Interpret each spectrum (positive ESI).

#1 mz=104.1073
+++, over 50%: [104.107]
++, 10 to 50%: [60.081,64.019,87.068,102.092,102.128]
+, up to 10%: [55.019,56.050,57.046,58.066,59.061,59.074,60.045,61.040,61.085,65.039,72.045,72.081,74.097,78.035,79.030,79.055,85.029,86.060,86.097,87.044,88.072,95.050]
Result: Tentative composition C5H14NO+. Possibly formed in the source. tR 313 s.

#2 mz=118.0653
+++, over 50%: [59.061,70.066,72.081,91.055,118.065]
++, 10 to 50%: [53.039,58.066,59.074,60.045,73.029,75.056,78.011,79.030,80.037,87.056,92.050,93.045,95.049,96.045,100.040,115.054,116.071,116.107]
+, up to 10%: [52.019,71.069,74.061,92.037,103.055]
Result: Composition C8H8N+; not identified further. This scan alone may not settle the call. tR 315 s.

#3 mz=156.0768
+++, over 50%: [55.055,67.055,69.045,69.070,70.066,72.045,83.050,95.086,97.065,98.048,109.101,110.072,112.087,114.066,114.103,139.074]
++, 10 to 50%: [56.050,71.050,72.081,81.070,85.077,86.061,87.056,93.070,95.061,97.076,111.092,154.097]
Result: Likely formula C6H9N3O2 ([M+H]+, ion C6H10N3O2+). tR 314 s.

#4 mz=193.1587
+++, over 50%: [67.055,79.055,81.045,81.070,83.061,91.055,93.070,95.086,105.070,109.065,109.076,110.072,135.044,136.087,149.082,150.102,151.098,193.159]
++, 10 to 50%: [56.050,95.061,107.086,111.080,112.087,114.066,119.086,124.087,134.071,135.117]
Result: Composition C13H21O+; not identified further. Another ion of the same compound would help confirm this. tR 313 s.

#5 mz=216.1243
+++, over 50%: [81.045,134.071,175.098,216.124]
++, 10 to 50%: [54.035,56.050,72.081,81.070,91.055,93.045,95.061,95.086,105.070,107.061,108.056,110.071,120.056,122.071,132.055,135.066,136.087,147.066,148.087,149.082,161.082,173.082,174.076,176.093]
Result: Composition C11H14N5+; not identified further. This scan alone may not settle the call. tR 316 s.

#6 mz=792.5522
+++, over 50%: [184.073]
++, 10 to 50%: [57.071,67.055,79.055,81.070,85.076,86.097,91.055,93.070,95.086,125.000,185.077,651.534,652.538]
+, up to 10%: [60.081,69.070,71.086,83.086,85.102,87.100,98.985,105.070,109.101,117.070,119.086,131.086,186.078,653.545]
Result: Tentative composition C45H79NO8P+. Class: Glycerophospholipids. tR 315 s.

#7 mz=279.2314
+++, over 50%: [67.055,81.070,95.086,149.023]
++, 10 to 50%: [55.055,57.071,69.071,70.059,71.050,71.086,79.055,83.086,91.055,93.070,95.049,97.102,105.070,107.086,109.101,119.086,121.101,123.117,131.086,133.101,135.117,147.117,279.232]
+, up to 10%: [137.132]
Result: A weak lead: FA 18:2;O, C18H32O3, [M+H-H2O]+. tR 317 s.

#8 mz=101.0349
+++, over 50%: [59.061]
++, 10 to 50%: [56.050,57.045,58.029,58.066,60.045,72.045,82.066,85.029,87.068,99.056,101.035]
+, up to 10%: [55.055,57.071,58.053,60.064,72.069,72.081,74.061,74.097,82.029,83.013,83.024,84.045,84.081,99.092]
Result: Likely formula C3H4N2O2 ([M+H]+, ion C3H5N2O2+). Some main peaks are unassigned, so the spectrum may be mixed. tR 314 s.

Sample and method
Species: Mus musculus
MS platform: Q Exactive
Run details: extract: dichloromethane-methanol (3:1); method: C8 column, positive mode, Q Exactive; material: heart slices
Title: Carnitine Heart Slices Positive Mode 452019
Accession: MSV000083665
